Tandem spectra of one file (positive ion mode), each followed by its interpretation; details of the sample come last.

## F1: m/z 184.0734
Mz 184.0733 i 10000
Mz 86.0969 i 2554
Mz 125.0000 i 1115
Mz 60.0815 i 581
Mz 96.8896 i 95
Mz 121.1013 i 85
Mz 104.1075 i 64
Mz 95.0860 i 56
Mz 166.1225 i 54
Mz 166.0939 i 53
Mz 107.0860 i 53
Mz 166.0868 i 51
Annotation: Composition C5H15NO4P+; not identified further. (p = 1.00). tR 1187 s.
Candidates for C5H14NO4P [M]+, with the chance of each: Phosphocholine, C[N+](C)(C)CCOP(=O)([O-])O (0.47); none of these (0.53)
Assigned peaks: 184.0733: C5H15NO4P+ precursor; 125.0000: C2H6O4P+; 86.0969: C5H12N+; 60.0815: C3H10N+

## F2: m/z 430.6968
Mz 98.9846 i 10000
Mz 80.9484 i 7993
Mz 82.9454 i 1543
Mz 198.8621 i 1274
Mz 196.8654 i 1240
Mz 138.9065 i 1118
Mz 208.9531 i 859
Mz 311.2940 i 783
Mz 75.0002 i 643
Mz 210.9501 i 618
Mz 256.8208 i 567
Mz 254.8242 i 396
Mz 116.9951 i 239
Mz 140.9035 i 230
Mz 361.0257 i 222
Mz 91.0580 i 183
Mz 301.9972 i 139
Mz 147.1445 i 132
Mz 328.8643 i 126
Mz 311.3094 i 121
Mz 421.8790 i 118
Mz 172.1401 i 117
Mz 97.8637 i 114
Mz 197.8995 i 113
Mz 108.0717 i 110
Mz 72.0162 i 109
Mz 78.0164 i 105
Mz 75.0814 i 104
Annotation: Reads as inorganic or metal-containing ion. (p = 0.80). tR 1177 s.

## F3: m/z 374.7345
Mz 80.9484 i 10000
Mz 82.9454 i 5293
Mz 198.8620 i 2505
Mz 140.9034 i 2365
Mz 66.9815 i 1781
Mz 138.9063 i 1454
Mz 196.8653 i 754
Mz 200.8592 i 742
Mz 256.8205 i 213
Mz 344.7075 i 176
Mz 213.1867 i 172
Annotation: Reads as inorganic or metal-containing ion. (p = 0.80). tR 1187 s.

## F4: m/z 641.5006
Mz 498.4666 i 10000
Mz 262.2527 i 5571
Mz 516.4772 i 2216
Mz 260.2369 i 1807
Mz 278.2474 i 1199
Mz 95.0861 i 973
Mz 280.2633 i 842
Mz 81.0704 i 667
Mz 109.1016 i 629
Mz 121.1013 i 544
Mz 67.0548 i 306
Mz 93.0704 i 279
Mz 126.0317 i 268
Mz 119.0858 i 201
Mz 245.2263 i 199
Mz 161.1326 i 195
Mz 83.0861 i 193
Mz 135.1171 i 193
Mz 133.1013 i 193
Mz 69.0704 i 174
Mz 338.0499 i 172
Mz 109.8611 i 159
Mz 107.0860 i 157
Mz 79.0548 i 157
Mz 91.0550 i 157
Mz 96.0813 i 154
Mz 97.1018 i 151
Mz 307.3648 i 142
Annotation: Ion formula probably C36H70N2O5P+. Another ion of the same compound would help confirm this. tR 1177 s.

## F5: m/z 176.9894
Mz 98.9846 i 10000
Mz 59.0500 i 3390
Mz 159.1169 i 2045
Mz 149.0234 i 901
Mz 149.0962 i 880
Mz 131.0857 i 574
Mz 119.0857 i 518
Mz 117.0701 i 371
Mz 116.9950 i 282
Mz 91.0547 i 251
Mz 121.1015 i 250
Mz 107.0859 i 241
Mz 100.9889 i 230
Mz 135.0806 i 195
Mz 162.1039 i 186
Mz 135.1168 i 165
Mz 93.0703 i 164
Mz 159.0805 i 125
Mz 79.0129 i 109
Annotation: No formula scored well. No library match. tR 1176 s.

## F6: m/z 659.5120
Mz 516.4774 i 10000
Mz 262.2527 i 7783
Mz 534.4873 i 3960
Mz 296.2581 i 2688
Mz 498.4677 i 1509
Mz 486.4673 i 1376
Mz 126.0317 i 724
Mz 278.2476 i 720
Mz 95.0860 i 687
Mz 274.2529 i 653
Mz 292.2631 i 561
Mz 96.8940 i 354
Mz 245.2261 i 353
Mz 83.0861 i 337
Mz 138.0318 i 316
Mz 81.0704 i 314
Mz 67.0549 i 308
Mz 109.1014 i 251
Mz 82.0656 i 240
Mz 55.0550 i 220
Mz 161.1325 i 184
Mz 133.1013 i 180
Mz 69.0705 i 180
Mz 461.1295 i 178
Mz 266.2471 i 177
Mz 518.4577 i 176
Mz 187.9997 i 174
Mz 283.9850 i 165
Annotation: Likely the lipid PE-Cer 34:2;O2 (C36H71N2O6P, [M+H]+). (p = 0.76). tR 1177 s.
Assigned peaks: 516.4774: C34H62NO2+; 498.4677: C34H60NO+; 486.4673: C33H60NO+; 274.2529: C19H32N+; 262.2527: C18H32N+; 126.0317: C2H9NO3P+; 95.0860: C7H11+

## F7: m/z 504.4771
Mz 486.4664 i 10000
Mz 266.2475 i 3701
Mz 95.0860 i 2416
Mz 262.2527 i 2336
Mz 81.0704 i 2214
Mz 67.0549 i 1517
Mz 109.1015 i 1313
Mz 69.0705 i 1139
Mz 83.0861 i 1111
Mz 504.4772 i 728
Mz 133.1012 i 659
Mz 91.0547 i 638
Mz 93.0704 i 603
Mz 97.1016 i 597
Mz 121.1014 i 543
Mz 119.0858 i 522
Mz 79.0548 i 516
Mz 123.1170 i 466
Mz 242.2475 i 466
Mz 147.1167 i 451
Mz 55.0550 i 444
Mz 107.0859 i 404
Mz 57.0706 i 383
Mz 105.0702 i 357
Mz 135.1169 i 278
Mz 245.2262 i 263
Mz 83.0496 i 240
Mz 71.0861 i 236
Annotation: Composition C33H62NO2+; not identified further. tR 1183 s.

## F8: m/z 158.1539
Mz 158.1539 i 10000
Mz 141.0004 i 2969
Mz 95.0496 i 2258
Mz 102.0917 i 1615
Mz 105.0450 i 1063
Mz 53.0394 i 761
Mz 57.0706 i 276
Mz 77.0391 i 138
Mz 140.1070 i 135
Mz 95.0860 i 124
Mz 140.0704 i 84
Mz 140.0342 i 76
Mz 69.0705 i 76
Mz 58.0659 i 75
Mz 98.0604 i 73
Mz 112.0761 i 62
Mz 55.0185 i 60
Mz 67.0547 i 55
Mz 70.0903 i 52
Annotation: Ion C9H20NO+, likely [M+H]+ of C9H19NO; structure open. tR 1190 s.

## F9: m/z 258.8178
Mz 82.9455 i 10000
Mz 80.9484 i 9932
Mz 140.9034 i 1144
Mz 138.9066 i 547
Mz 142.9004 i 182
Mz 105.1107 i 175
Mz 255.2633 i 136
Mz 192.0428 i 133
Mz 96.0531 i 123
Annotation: Reads as inorganic or metal-containing ion. (p = 0.80). tR 1171 s.

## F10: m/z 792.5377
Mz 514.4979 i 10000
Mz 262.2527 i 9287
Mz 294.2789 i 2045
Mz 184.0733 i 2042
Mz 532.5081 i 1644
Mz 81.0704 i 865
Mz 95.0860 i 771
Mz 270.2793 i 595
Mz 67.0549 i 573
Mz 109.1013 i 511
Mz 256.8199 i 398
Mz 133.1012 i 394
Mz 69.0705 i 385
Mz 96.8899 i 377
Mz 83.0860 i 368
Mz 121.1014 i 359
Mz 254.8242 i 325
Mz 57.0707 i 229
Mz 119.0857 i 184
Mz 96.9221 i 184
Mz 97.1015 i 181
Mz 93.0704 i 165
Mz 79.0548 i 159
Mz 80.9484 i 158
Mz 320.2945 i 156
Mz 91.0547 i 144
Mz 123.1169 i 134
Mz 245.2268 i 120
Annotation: Low-mass fragments fit 109.1013 C8H13+, 95.0860 C7H11+, 81.0704 C6H9+, 67.0549 C5H7+. No formula scored well. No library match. tR 1180 s.

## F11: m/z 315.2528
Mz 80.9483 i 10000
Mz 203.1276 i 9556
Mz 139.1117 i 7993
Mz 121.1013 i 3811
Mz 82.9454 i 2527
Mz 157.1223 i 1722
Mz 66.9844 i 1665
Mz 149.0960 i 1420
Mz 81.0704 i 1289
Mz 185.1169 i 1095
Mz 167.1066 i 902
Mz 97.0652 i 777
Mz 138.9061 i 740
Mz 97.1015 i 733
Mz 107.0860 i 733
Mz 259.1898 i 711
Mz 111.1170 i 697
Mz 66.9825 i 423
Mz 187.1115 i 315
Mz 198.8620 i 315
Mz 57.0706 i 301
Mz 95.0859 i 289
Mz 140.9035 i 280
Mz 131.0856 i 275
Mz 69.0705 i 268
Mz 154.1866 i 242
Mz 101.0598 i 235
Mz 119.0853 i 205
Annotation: Ion C18H35O4+, likely [M+H]+ of C18H34O4; structure open. Likely class: Fatty Acyls. (p = 1.00). tR 1187 s.
Candidates for C18H34O4 [M+H]+, with the chance of each: Dibutyl sebacate, CCCCOC(=O)CCCCCCCCC(=O)OCCCC (0.28); bis(2-methylpropyl) decanedioate, CC(C)COC(=O)CCCCCCCCC(=O)OCC(C)C (0.06); 1-O-butyl 10-O-(2-methylpropyl) decanedioate, CCCCOC(=O)CCCCCCCCC(=O)OCC(C)C (0.03); none of these (0.63)
Assigned peaks: 203.1276: C10H19O4+; 185.1169: C10H17O3+; 167.1066: C10H15O2+; 157.1223: C9H17O2+; 149.0960: C10H13O+; 139.1117: C9H15O+; 121.1013: C9H13+; 111.1170: C8H15+; 107.0860: C8H11+; 97.1015: C7H13+; 97.0652: C6H9O+; 81.0704: C6H9+

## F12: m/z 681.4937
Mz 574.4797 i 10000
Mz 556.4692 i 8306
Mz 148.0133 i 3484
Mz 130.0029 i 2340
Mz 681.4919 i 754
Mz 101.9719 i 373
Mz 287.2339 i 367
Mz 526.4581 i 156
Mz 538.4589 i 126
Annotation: Ion formula probably C36H71N2NaO6P+. Another ion of the same compound would help confirm this. tR 1193 s.

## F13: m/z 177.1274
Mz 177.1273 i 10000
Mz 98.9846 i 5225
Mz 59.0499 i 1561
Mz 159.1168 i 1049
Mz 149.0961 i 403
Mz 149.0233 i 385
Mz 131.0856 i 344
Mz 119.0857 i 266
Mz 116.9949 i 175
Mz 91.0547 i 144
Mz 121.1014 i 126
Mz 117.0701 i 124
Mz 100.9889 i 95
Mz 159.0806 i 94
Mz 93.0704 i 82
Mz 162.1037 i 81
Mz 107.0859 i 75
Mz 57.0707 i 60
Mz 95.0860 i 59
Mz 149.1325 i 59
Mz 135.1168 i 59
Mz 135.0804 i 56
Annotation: Composition C12H17O+; not identified further. tR 1183 s.

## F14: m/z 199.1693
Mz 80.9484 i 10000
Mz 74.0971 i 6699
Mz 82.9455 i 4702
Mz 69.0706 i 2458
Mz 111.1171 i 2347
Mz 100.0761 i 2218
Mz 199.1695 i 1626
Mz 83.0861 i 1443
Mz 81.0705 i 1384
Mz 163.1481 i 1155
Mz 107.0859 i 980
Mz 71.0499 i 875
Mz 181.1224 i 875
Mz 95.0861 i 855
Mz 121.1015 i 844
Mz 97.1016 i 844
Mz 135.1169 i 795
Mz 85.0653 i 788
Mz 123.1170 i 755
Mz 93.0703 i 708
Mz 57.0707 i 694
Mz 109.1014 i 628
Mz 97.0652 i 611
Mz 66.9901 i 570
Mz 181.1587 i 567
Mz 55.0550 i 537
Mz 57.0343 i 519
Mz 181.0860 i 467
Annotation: Ion C12H23O2+, likely [M+H]+ of C12H22O2; structure open. Much of the strong signal is not assigned to this ion. tR 1174 s.

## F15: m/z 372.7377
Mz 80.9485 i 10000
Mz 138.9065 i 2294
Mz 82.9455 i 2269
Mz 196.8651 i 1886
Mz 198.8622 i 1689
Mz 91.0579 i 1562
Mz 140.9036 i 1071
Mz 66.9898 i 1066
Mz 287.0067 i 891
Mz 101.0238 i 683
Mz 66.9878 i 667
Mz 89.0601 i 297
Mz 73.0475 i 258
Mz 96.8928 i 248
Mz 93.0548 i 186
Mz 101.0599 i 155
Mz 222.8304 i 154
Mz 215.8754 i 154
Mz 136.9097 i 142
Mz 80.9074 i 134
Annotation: Reads as inorganic or metal-containing ion. (p = 0.80). tR 1174 s.

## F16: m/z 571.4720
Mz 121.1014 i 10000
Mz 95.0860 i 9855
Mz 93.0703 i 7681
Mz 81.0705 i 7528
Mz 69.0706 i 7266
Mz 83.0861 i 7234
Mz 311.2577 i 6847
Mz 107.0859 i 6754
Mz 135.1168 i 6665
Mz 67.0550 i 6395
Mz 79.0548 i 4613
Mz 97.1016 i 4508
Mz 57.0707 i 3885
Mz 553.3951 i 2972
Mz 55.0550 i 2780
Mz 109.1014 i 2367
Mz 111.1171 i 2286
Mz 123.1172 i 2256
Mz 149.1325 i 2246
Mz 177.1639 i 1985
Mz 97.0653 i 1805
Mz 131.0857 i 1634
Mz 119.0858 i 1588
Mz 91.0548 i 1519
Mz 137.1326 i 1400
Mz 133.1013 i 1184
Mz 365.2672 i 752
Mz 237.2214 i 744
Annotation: Ion C37H63O4+, likely [M+H-H2O]+ of C37H64O5; structure open. (p = 0.82). tR 1180 s.
Assigned peaks: 237.2214: C16H29O+; 177.1639: C13H21+; 149.1325: C11H17+; 137.1326: C10H17+; 135.1168: C10H15+; 133.1013: C10H13+; 131.0857: C10H11+; 123.1172: C9H15+; 121.1014: C9H13+; 119.0858: C9H11+; 111.1171: C8H15+; 109.1014: C8H13+; 107.0859: C8H11+; 97.1016: C7H13+; 97.0653: C6H9O+; 95.0860: C7H11+; 93.0703: C7H9+; 91.0548: C7H7+; 83.0861: C6H11+; 81.0705: C6H9+; 79.0548: C6H7+; 69.0706: C5H9+; 67.0550: C5H7+; 57.0707: C4H9+; 55.0550: C4H7+

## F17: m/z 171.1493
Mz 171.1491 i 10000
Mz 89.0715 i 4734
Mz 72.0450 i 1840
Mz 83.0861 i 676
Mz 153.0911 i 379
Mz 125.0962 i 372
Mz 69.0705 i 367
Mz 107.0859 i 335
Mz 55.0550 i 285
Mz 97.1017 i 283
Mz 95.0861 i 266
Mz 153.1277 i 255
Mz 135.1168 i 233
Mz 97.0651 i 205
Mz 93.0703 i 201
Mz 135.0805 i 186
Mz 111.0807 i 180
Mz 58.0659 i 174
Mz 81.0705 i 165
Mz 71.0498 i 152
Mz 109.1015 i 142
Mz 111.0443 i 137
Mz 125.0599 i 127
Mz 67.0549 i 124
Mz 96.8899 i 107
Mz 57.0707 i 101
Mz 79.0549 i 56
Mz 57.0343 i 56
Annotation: Tentatively 3-Cyclohexyl-1,1-dimethylurea, CN(C)C(=O)NC1CCCCC1 or a related isomer (C9H18N2O, [M+H]+). (p = 0.54). tR 1173 s.
Candidates for C9H18N2O [M+H]+, with the chance of each: 3-Cyclohexyl-1,1-dimethylurea, CN(C)C(=O)NC1CCCCC1 (0.31); none of these (0.69)
Assigned peaks: 171.1491: C9H19N2O+ precursor; 125.0962: C8H13O+; 107.0859: C8H11+; 97.1017: C7H13+; 97.0651: C6H9O+; 95.0861: C7H11+; 93.0703: C7H9+; 89.0715: C3H9N2O+; 83.0861: C6H11+; 72.0450: C3H6NO+; 69.0705: C5H9+; 55.0550: C4H7+

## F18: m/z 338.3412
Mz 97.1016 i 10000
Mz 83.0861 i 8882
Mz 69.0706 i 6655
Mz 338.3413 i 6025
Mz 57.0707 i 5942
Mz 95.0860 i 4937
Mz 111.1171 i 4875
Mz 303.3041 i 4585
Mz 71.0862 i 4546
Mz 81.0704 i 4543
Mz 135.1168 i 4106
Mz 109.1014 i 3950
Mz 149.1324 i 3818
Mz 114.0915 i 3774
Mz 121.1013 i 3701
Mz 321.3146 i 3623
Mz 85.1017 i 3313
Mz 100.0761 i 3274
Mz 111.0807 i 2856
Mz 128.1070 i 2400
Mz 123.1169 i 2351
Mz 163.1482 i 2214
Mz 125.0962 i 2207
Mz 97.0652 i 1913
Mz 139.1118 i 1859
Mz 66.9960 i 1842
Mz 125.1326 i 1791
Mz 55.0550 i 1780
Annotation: Ion C22H44NO+, likely [M+H]+ of C22H43NO; structure open. Likely class: Fatty Acyls. (p = 0.95). tR 1186 s.
Assigned peaks: 338.3413: C22H44NO+ precursor; 163.1482: C12H19+; 149.1324: C11H17+; 139.1118: C9H15O+; 135.1168: C10H15+; 128.1070: C7H14NO+; 125.1326: C9H17+; 125.0962: C8H13O+; 123.1169: C9H15+; 121.1013: C9H13+; 114.0915: C6H12NO+; 111.1171: C8H15+; 111.0807: C7H11O+; 109.1014: C8H13+; 100.0761: C5H10NO+; 97.1016: C7H13+; 97.0652: C6H9O+; 95.0860: C7H11+; 85.1017: C6H13+; 83.0861: C6H11+; 81.0704: C6H9+; 71.0862: C5H11+; 69.0706: C5H9+; 57.0707: C4H9+; 55.0550: C4H7+

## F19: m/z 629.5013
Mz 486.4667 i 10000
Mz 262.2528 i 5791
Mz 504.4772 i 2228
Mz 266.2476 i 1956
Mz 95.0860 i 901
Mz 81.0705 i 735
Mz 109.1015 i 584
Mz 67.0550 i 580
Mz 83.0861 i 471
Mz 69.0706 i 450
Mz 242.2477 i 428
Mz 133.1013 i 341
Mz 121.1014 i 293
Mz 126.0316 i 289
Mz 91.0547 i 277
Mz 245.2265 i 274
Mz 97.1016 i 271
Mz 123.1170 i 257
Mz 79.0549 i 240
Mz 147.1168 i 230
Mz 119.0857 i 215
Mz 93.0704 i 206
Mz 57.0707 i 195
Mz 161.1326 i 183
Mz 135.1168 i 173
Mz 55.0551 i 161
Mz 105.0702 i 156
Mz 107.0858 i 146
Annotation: Low-mass fragments fit 109.1015 C8H13+, 95.0860 C7H11+, 81.0705 C6H9+. No formula scored well. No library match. tR 1180 s.

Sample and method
Species named by the depositors: Bathymodiolus antarcticus|1684310
Instrument: Q Exactive
Preparation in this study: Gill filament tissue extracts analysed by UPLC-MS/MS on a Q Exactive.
Sample: material: gill filament
Dataset: MetaboLights MTBLS746 - GNPS Spatial metabolomics of in situ, host-microbe interactions (UPLC-MS/MS assay)
